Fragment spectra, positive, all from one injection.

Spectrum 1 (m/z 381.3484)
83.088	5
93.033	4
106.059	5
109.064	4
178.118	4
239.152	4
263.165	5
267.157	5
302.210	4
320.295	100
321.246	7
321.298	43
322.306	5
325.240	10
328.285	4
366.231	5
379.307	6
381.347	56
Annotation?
Ion formula probably C23H45N2O2+. A better scan would help confirm this. It comes off at 344 s.
Annotated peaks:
- 93.033 C6H5O+
- 109.064 C7H9O+
- 320.295 C21H38NO+ loss of C2H7NO
- 381.347 C23H45N2O2+ precursor

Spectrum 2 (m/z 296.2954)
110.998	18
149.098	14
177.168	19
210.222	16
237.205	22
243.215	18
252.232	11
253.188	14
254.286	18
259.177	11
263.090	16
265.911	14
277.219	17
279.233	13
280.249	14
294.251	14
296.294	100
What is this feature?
Ion formula probably C19H38NO+. Possibly formed in the source. Some main peaks are unassigned, so the spectrum may be mixed. It comes off at 351 s.

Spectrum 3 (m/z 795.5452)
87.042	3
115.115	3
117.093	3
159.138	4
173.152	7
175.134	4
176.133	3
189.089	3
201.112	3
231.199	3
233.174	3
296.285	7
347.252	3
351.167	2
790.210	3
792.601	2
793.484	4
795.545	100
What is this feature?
Tentatively CC(O)COC(C)COC(C)COC(C)COC(C)COC(C)COC(C)COC(C)COC(C)COC(C)COC(C)COC(C)COC(C)CO (C39H80O14, [M+Na]+). Another ion of the same compound would help confirm this. It comes off at 351 s.
Annotated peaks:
- 117.093 C6H13O2+
- 159.138 C9H19O2+
- 173.152 C10H21O2+
- 175.134 C9H19O3+
- 201.112 C10H17O4+
- 233.174 C12H25O4+
- 351.167 C15H27O9+
- 795.545 C39H80NaO14+ precursor

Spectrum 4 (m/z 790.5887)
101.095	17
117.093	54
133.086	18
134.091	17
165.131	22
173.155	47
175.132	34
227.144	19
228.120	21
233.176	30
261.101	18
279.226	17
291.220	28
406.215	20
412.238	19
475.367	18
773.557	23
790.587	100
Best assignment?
Ion formula probably C39H84NO14+. Another ion of the same compound would help confirm this. It comes off at 352 s.
Annotated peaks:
- 101.095 C6H13O+
- 117.093 C6H13O2+
- 133.086 C6H13O3+
- 173.155 C10H21O2+
- 175.132 C9H19O3+
- 227.144 C16H19O+
- 233.176 C12H25O4+
- 773.557 C39H81O14+ loss of NH3
- 790.587 C39H84NO14+ precursor

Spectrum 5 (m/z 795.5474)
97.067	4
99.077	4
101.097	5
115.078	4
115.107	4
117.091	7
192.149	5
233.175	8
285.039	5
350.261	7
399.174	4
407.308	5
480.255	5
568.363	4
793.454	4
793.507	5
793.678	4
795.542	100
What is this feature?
Tentatively CC(O)COC(C)COC(C)COC(C)COC(C)COC(C)COC(C)COC(C)COC(C)COC(C)COC(C)COC(C)COC(C)CO (C39H80O14, [M+Na]+). Another ion of the same compound would help confirm this. It comes off at 353 s.
Annotated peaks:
- 101.097 C6H13O+
- 117.091 C6H13O2+
- 233.175 C12H25O4+
- 795.542 C39H80NaO14+ precursor

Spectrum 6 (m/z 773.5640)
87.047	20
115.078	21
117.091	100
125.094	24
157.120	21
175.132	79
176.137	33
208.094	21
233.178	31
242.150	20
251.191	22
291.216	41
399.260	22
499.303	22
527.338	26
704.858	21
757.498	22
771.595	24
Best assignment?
Ion formula probably C39H81O14+. A better scan would help confirm this. It comes off at 353 s.

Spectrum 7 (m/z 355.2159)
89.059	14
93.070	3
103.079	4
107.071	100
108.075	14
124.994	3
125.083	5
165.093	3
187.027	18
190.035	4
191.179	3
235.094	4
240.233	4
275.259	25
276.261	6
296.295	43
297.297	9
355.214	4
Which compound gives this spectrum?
[M+H]+ of C16H34O6S; probably 2-(2-dodecoxyethoxy)ethyl hydrogen sulfate, CCCCCCCCCCCCOCCOCCOS(=O)(=O)O or a near isomer. A better scan would help confirm this. It comes off at 354 s.
Chance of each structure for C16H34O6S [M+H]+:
- 0.71 2-(2-dodecoxyethoxy)ethyl hydrogen sulfate, CCCCCCCCCCCCOCCOCCOS(=O)(=O)O
- 0.29 other
Annotated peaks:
- 89.059 C4H9O2+
- 107.071 C4H11O3+
- 187.027 C4H11O6S+ loss of C12H24
- 275.259 C16H35O3+ loss of SO3
- 355.214 C16H35O6S+ precursor

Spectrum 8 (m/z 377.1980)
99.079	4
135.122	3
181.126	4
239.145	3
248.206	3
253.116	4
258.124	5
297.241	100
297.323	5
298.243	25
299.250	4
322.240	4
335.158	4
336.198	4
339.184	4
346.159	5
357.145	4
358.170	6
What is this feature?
Likely formula C16H34O6S ([M+Na]+, ion C16H34NaO6S+). It comes off at 354 s.
Chance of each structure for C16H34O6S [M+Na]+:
- 0.46 2-(2-dodecoxyethoxy)ethyl hydrogen sulfate, CCCCCCCCCCCCOCCOCCOS(=O)(=O)O
- 0.54 other
Annotated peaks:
- 297.241 C16H34NaO3+ loss of SO3

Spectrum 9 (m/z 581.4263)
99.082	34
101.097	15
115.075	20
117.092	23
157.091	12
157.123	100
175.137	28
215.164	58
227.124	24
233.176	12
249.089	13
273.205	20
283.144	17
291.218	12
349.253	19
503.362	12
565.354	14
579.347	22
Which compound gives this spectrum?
Ion formula probably C30H61O10+. It comes off at 355 s.
Chance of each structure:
- 0.21 PPG (10), CC(O)COC(C)COC(C)COC(C)COC(C)COC(C)COC(C)COC(C)COC(C)COC(C)CO as [M+H-H2O]+
- 0.06 CCC(C)(C)C(=O)OC(C)COC(C)COC(C)COC(C)COC(C)COC(C)COC(C)COC(C)CO as [M+H]+
- 0.05 CCC(C)(C)C(=O)OCC(C)OCC(C)OCC(C)OCC(C)OCC(C)OCC(C)OCC(C)OCC(C)O as [M+H]+
- 0.68 other
Annotated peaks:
- 99.082 C6H11O+
- 101.097 C6H13O+
- 115.075 C6H11O2+
- 117.092 C6H13O2+
- 157.123 C9H17O2+
- 215.164 C12H23O3+
- 233.176 C12H25O4+
- 273.205 C15H29O4+
- 291.218 C15H31O5+
- 503.362 C27H51O8+ loss of C3H10O2

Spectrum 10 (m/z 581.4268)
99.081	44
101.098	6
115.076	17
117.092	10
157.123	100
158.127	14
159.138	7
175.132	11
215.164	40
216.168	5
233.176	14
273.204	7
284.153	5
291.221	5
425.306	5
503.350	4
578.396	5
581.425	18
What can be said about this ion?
Likely formula C30H60O10 ([M+H]+, ion C30H61O10+). It comes off at 355 s.
Chance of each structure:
- 0.13 C=CCOCC(C)OCC(C)OCC(C)OCC(C)OCC(C)OCC(C)OCC(C)OCC(C)OCC(C)O as [M+H]+ (in silico)
- 0.04 C=CCOC(C)COC(C)COC(C)COC(C)COC(C)COC(C)COC(C)COC(C)COC(C)CO as [M+H]+ (in silico)
- 0.03 PPG (10), CC(O)COC(C)COC(C)COC(C)COC(C)COC(C)COC(C)COC(C)COC(C)COC(C)CO as [M+H-H2O]+
- 0.80 other
Annotated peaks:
- 99.081 C6H11O+
- 101.098 C6H13O+
- 115.076 C6H11O2+
- 117.092 C6H13O2+
- 157.123 C9H17O2+
- 159.138 C9H19O2+
- 175.132 C9H19O3+
- 215.164 C12H23O3+
- 233.176 C12H25O4+
- 273.204 C15H29O4+
- 425.306 C21H45O8+ loss of C9H16O2
- 581.425 C30H61O10+ precursor

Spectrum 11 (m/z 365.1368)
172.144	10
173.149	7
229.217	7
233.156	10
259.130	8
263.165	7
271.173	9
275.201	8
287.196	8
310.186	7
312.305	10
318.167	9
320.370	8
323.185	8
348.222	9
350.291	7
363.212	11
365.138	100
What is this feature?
Ion formula C20H22NaO5+; adduct and structure open. Another ion of the same compound would help confirm this. It comes off at 356 s.

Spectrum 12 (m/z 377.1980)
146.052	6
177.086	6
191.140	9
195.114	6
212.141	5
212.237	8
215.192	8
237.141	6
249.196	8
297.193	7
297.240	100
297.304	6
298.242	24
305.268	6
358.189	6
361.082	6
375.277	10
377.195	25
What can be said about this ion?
Likely formula C16H34O6S ([M+Na]+, ion C16H34NaO6S+). A better scan would help confirm this. It comes off at 356 s.
Chance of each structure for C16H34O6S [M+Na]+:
- 0.33 2-(2-dodecoxyethoxy)ethyl hydrogen sulfate, CCCCCCCCCCCCOCCOCCOS(=O)(=O)O
- 0.67 other
Annotated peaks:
- 297.240 C16H34NaO3+ loss of SO3
- 377.195 C16H34NaO6S+ precursor

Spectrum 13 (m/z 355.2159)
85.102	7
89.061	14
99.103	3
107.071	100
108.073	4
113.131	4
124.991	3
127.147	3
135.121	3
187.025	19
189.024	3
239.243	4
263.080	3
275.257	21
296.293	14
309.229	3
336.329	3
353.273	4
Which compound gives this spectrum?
[M+H]+ of C16H34O6S; probably 2-(2-dodecoxyethoxy)ethyl hydrogen sulfate, CCCCCCCCCCCCOCCOCCOS(=O)(=O)O or a near isomer. It comes off at 357 s.
Chance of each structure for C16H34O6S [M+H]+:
- 0.72 2-(2-dodecoxyethoxy)ethyl hydrogen sulfate, CCCCCCCCCCCCOCCOCCOS(=O)(=O)O
- 0.28 other
Annotated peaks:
- 85.102 C6H13+
- 89.061 C4H9O2+
- 107.071 C4H11O3+
- 113.131 C8H17+
- 275.257 C16H35O3+ loss of SO3

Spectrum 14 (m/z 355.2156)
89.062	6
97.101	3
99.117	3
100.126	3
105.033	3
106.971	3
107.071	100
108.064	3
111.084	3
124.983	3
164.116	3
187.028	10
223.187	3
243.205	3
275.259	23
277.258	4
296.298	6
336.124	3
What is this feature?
[M+H]+ of C16H34O6S; probably 2-(2-dodecoxyethoxy)ethyl hydrogen sulfate, CCCCCCCCCCCCOCCOCCOS(=O)(=O)O or a near isomer. It comes off at 358 s.
Chance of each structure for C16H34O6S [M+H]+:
- 0.71 2-(2-dodecoxyethoxy)ethyl hydrogen sulfate, CCCCCCCCCCCCOCCOCCOS(=O)(=O)O
- 0.29 other
Annotated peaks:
- 107.071 C4H11O3+
- 187.028 C4H11O6S+ loss of C12H24
- 275.259 C16H35O3+ loss of SO3

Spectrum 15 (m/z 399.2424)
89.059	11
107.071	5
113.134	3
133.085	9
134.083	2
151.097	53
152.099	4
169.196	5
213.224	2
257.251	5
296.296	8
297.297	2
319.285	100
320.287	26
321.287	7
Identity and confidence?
Tentatively 2-[2-(2-dodecoxyethoxy)ethoxy]ethyl hydrogen sulfate, CCCCCCCCCCCCOCCOCCOCCOS(=O)(=O)O or a related isomer (C18H38O7S, [M+H]+). It comes off at 361 s.
Chance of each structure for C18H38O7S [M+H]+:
- 0.54 2-[2-(2-dodecoxyethoxy)ethoxy]ethyl hydrogen sulfate, CCCCCCCCCCCCOCCOCCOCCOS(=O)(=O)O
- 0.46 other
Annotated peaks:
- 89.059 C4H9O2+
- 107.071 C4H11O3+
- 133.085 C6H13O3+
- 151.097 C6H15O4+
- 169.196 C12H25+
- 257.251 C16H33O2+ loss of C2H6O5S
- 319.285 C18H39O4+ loss of SO3

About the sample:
Organism: Homo sapiens
Instrument: maXis
Time: Week 10
Clinical group: healthy
Material: skin swab, armpit
Method: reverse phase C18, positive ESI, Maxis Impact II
Dataset: Lululemon clothes study
Accession: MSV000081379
